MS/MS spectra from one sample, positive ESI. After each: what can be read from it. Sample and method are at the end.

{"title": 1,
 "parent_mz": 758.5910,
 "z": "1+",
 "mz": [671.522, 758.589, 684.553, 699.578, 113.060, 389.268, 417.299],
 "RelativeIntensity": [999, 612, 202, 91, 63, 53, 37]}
Tentative composition C44H81NNaO7+. Another ion of the same compound would help confirm this. Estimated probability 0.75. Elutes at 13.4 min.

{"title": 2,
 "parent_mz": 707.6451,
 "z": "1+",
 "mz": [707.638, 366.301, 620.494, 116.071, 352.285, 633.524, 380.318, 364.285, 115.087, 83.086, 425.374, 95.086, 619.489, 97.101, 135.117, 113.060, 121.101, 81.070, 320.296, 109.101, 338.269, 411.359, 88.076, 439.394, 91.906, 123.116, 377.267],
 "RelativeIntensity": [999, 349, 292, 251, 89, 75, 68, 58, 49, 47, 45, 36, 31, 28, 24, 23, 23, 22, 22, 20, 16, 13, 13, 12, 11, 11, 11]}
By mass alone: 116.071 C5H10NO2+, 115.087 C5H11N2O+, 83.086 C6H11+. No confident formula. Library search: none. Elutes at 13.4 min.

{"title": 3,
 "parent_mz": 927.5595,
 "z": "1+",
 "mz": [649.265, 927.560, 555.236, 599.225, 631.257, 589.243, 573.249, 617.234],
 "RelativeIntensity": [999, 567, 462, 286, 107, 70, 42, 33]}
Tentative composition C55H76N4NaO7+. Another ion of the same compound would help confirm this. Estimated probability 0.55. Elutes at 13.3 min.

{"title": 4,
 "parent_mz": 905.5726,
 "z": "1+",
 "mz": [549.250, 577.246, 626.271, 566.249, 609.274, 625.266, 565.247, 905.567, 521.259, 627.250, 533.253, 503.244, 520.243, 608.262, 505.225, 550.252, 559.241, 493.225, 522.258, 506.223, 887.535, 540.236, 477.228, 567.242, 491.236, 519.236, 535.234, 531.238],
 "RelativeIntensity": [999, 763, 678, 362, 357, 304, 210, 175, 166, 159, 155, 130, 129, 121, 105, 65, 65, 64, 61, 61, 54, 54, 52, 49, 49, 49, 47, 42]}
Tentative composition C55H75N4O7+. The selected precursor is its M+2 isotope peak. Estimated probability 0.56. Elutes at 13.3 min.

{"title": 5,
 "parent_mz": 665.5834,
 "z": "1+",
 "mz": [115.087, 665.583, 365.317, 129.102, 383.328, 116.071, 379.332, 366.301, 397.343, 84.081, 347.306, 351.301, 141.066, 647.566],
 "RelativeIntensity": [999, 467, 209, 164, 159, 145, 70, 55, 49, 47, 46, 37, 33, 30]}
Likely formula C40H76N2O5 ([M+H]+, ion C40H77N2O5+). Estimated probability 0.94. Elutes at 13.3 min.
Possible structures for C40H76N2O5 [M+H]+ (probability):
  CCCCCCCCC=CCCCCCCCC(=O)OC(CCCCCCCC)CCCCCCCC(=O)NC(CCCN)C(=O)O: 0.07
  CCCCCCCCCCCCCC(CC(=O)NC(CCCN)C(=O)O)OC(=O)CCCCCCCCCC1CC1CCCCCC: 0.06
  CCCCCCCCC=CCCCCCCCC(=O)OC(CCCCCCCCCCCCCC)CC(=O)NC(CCCN)C(=O)O (in silico): 0.06
  not listed: 0.81

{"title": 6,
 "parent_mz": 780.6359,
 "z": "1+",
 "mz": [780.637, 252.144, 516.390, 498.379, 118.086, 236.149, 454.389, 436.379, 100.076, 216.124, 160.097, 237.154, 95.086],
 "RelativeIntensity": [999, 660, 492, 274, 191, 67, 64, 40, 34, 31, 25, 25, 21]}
Tentative composition C46H86NO8+. Estimated probability 0.62. Elutes at 13.3 min.

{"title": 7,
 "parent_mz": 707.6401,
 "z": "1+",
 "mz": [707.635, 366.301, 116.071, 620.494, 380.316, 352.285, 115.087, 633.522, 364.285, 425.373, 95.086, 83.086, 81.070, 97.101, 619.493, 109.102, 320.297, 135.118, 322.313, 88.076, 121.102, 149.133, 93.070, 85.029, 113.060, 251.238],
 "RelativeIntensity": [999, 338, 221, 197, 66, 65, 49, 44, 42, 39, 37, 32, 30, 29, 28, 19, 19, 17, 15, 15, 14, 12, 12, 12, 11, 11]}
By mass alone: 116.071 C5H10NO2+, 115.087 C5H11N2O+, 95.086 C7H11+. No confident formula. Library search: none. Elutes at 13.3 min.

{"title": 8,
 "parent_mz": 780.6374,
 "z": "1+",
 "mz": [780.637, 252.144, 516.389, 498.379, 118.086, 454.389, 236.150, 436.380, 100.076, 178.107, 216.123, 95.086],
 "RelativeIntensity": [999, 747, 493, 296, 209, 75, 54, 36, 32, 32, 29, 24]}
Tentative composition C46H86NO8+. Estimated probability 0.62. Elutes at 13.4 min.

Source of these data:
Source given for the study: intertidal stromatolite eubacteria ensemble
Acquired on: Q Exactive
Preparation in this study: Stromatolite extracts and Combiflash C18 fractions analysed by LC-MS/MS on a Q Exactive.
Study design: Stromatolite samples from an intertidal pool were profiled by LC-MS/MS for natural products. Four subsamples (flags) were extracted, and one bulk extract was separated into C18 flash chromatography fractions.
Material: stromatolite
Flag: 7
Setting: intertidal pool
Study: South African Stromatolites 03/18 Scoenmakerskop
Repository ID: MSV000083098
